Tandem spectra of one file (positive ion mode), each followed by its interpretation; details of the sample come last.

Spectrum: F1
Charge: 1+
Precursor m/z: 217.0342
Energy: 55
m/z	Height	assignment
61.029	38	C2H5O2+ (loss of C6H4O5)
68.998	100	C3HO2+ (loss of C5H8O5)
87.008	10	C3H3O3+ (loss of C5H6O4)
91.055	7
111.008	13	C5H3O3+ (loss of C3H6O4)
119.086	4
129.018	62	C5H5O4+ (loss of C3H4O3)
129.070	14
133.101	5
138.995	8
139.003	6
Assignment: Ion C8H9O7+, likely [M+H]+ of C8H8O7; structure open. RT 12.3 min.

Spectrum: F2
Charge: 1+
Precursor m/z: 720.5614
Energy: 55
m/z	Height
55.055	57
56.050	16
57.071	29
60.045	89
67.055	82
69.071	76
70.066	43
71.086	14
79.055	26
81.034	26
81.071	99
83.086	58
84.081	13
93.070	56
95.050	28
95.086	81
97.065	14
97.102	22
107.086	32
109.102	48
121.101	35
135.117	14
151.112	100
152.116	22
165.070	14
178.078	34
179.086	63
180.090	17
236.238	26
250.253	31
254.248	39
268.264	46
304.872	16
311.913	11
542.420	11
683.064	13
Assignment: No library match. No confident formula. Small ions: 151.112 C10H15O+, 135.117 C10H15+, 121.101 C9H13+, 109.102 C8H13+, 107.086 C8H11+, 97.102 C7H13+, 97.065 C6H9O+, 95.086 C7H11+, 95.050 C6H7O+, 93.070 C7H9+, 84.081 C5H10N+, 83.086 C6H11+, 81.071 C6H9+, 81.034 C5H5O+, 79.055 C6H7+, 70.066 C4H8N+, 69.071 C5H9+, 67.055 C5H7+. Possible markers: 70.066 (proline immonium). RT 12.4 min.

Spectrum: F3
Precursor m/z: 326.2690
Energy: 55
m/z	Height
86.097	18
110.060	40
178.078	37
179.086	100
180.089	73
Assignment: The ion is C19H36NO3+. Another ion of the same compound would help confirm this. The spectrum may be mixed. RT 12.3 min.

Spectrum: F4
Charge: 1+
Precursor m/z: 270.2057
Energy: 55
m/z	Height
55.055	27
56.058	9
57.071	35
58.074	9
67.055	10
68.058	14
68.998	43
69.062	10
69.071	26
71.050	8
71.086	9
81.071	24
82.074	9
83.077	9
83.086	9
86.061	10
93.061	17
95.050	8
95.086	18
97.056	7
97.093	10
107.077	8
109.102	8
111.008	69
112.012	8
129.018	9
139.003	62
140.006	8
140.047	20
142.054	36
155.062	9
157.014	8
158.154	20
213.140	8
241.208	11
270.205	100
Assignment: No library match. No confident formula. Small ions: 109.102 C8H13+, 95.086 C7H11+, 95.050 C6H7O+, 86.061 C4H8NO+, 83.086 C6H11+, 81.071 C6H9+, 71.050 C4H7O+, 67.055 C5H7+. RT 12.4 min.

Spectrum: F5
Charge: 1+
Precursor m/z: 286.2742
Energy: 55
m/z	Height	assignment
55.055	37	C4H7+
56.050	47	C3H6N+
57.071	100	C4H9+
60.045	24	C2H6NO+
63.086	17
66.894	19
68.058	20
68.998	31
69.071	50	C5H9+
71.086	31	C5H11+
72.045	32	C3H6NO+
81.070	44	C6H9+
85.102	21	C6H13+
95.086	21	C7H11+ (loss of C10H25NO2)
129.018	62
143.172	19
178.078	46
179.086	33
185.851	18
189.055	36
202.986	18
240.269	38	C16H34N+ (loss of CH2O2)
256.263	38
Assignment: Best ion formula, uncertain: C17H36NO2+. RT 12.4 min.

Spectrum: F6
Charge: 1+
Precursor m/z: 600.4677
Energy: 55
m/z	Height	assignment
57.071	10	C4H9+
71.086	5	C5H11+
89.060	16	C4H9O2+
110.072	9
178.078	69	C14H10+•
179.086	100	C14H11+
180.089	8
Assignment: Best ion formula, uncertain: C30H66NO10+. The call may need more than this one scan. RT 12.4 min.
Candidates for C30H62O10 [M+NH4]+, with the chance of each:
0.46 Polidocanol, CCCCCCCCCCCCOCCOCCOCCOCCOCCOCCOCCOCCOCCO
0.54 something else

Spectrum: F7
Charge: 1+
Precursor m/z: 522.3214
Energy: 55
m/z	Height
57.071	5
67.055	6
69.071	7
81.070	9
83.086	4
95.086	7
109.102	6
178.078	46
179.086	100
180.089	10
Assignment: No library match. No confident formula. Small ions: 109.102 C8H13+, 95.086 C7H11+, 81.070 C6H9+, 69.071 C5H9+, 67.055 C5H7+. RT 12.2 min.

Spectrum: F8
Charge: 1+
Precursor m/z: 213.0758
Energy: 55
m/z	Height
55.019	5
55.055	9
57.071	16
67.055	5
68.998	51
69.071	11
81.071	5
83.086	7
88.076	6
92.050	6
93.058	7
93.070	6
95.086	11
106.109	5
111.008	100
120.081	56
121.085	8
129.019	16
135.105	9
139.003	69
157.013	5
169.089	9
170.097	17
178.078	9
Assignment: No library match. No confident formula. Small ions: 129.019 C5H5O4+, 120.081 C8H10N+, 111.008 C5H3O3+, 95.086 C7H11+, 93.070 C7H9+, 92.050 C6H6N+, 83.086 C6H11+, 81.071 C6H9+, 69.071 C5H9+. Possible markers: 120.081 (phenylalanine immonium). RT 12.4 min.

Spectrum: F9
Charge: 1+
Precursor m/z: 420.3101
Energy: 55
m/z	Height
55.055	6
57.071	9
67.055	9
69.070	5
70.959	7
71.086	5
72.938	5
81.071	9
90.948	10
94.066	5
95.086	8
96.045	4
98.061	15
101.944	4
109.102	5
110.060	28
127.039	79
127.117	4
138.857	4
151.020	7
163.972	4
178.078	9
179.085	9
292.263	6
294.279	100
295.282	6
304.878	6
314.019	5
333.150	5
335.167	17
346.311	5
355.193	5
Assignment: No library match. No confident formula. Small ions: 127.039 C6H7O3+, 110.060 C6H8NO+, 109.102 C8H13+, 98.061 C5H8NO+, 95.086 C7H11+, 94.066 C6H8N+, 81.071 C6H9+, 69.070 C5H9+, 67.055 C5H7+. RT 12.3 min.

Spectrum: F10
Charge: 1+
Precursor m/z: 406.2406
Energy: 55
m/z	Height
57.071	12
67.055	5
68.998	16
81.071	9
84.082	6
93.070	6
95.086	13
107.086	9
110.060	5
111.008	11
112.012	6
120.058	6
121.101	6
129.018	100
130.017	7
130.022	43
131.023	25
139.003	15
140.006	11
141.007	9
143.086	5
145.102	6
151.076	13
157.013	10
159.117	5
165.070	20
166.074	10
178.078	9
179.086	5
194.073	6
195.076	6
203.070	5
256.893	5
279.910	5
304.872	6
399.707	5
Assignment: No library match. No confident formula. Small ions: 145.102 C11H13+, 143.086 C11H11+, 121.101 C9H13+, 111.008 C5H3O3+, 110.060 C6H8NO+, 107.086 C8H11+, 95.086 C7H11+, 93.070 C7H9+, 84.082 C5H10N+, 81.071 C6H9+. RT 12.4 min.

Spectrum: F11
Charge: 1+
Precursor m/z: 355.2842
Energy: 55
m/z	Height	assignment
55.055	29	C4H7+
57.071	40	C4H9+
58.066	20
61.011	15
61.029	18	C2H5O2+
67.055	15	C5H7+
69.071	21	C5H9+
71.086	16	C5H11+
73.048	18
75.027	17
75.044	15	C3H7O2+
77.024	26	C2H5O3+
77.042	37
79.022	21
79.039	84	C2H7O3+
81.018	32	CH5O4+
81.071	30	C6H9+
85.029	16	C4H5O2+
88.076	19
91.058	56
93.037	49
93.055	40	C3H9O3+
94.037	19
95.034	61	C2H7O4+
95.086	15	C7H11+
97.013	21
100.058	16
113.024	100	C5H5O3+
114.074	18
178.078	14
179.086	37
294.270	15
308.286	40
309.290	17
339.117	27
340.124	17
Assignment: Best ion formula, uncertain: C21H39O4+. RT 12.3 min.

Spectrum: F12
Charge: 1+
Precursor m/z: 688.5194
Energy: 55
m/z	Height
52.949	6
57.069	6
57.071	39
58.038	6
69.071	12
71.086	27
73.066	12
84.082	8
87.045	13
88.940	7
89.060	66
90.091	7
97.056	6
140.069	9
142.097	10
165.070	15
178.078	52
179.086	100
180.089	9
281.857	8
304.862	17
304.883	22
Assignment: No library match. No confident formula. Small ions: 89.060 C4H9O2+, 87.045 C4H7O2+, 84.082 C5H10N+, 71.086 C5H11+. Possible markers: 89.060 (polyethylene glycol unit). RT 12.3 min.

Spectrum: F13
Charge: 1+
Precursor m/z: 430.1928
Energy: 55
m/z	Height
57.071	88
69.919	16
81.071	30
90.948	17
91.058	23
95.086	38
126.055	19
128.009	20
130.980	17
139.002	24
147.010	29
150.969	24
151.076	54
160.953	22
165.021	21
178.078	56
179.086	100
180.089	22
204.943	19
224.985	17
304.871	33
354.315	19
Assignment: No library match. No confident formula. Small ions: 126.055 C6H8NO2+, 95.086 C7H11+, 81.071 C6H9+. RT 12.3 min.

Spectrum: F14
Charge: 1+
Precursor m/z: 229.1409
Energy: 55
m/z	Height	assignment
55.055	80	C4H7+ (loss of C6H15NaO4)
57.071	51	C4H9+ (loss of C6H13NaO4)
58.032	25
67.055	59	C5H7+ (loss of C5H15NaO4)
69.071	50	C5H9+ (loss of C5H13NaO4)
71.086	29	C5H11+ (loss of C5H11NaO4)
81.070	35	C6H9+ (loss of C4H13NaO4)
83.086	37	C6H11+ (loss of C4H11NaO4)
88.076	36
93.070	25	C7H9+ (loss of C3H13NaO4)
95.086	83	C7H11+ (loss of C3H11NaO4)
109.102	34	C8H13+ (loss of C2H9NaO4)
113.093	24
131.086	35
133.101	38	C10H13+ (loss of H9NaO4)
135.925	24
145.102	34
155.005	22
155.807	23
173.133	36
194.073	100
204.783	26
229.141	38	C10H22NaO4+ (precursor)
Assignment: Best ion formula, uncertain: C10H22NaO4+. The call may need more than this one scan. RT 12.2 min.

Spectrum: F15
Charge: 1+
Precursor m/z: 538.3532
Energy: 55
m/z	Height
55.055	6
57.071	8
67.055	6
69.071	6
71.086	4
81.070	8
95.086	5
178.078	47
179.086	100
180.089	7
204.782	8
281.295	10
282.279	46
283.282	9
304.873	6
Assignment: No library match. No confident formula. Small ions: 95.086 C7H11+, 81.070 C6H9+, 69.071 C5H9+. RT 12.4 min.

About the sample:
Organism or sample type: Bacteroides fragilis
Instrument: Thermo Q-Exactive HF
Treatment: 13C-labelled inulin tracer
Strain: ATCC 25285
Time: 24 h
Material: microbial cells
Method: Fmoc-derivatization-LC-HRMS
This injection: sample source: Bacteroides fragilis cells
Study: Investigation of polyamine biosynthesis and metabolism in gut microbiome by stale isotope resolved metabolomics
